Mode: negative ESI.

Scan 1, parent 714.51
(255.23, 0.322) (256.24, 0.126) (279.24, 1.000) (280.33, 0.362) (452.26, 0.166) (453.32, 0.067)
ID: Likely the lipid PE 34:2 (C39H74NO8P, [M-H]-). Confidence 0.75.

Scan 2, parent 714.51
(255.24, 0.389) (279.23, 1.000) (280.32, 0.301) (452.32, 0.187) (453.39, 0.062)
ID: Composition C39H73NO8P-; not identified further.

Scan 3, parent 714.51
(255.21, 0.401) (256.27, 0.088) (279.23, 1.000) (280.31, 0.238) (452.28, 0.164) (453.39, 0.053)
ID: Likely the lipid PE 34:2 (C39H74NO8P, [M-H]-). Confidence 0.75.

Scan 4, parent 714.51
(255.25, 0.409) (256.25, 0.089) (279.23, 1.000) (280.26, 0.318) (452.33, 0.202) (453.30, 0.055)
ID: C39H73NO8P-; most likely C39H74NO8P as [M-H]-. No structure assigned. Likely class: Glycerophospholipids. A better scan would help confirm this. Confidence 0.80.

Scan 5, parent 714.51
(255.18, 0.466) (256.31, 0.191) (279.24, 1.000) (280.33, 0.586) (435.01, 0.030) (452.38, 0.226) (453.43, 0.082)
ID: Likely the lipid PE 34:2 (C39H74NO8P, [M-H]-). Confidence 0.74.

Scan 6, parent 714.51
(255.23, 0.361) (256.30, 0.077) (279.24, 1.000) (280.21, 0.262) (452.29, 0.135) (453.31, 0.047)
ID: Ion formula probably C39H73NO8P-.

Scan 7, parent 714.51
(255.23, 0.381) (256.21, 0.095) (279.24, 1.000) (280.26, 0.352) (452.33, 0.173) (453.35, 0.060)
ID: Ion formula probably C39H73NO8P-.

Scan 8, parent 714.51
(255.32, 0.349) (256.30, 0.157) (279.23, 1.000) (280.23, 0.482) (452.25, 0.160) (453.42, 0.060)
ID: Likely the lipid PE 34:2 (C39H74NO8P, [M-H]-). Confidence 0.74.

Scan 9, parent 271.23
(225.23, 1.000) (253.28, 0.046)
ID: Ion formula probably C16H31O3-.

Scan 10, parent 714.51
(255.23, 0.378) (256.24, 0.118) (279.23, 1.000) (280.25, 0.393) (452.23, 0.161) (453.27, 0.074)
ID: Ion formula probably C39H73NO8P-. Likely class: Glycerophospholipids. Confidence 0.64.

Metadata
Instrument: LTQ-FT
